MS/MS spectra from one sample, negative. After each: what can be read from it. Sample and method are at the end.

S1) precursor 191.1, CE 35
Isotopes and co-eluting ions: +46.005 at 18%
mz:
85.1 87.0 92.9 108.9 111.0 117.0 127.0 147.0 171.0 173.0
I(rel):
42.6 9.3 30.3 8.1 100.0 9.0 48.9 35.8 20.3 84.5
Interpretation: Tentative composition C7H11O6-. The call may need more than this one scan. tR 1486 s.

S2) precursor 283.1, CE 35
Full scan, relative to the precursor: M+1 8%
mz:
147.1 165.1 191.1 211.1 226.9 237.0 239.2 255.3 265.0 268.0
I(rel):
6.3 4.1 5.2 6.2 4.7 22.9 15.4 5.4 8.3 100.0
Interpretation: Tentative composition C10H19O9-. The call may need more than this one scan. tR 1507 s.

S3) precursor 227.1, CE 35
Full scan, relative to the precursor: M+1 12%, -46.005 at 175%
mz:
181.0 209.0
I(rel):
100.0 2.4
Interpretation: Tentative composition C7H15O8-. This ion alone may not settle the call. tR 1218 s.

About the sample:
Listed for the study as a whole: Petroselinum crispum, blank sample
MS platform: LTQ-FT (Thermo Fisher Scientific)
Sample metadata: cultivar: Paramount; treatment: greenhouse grown, 15N labeled; organism: Petroselinum crispum
Dataset: LC-MS analysis of parsley
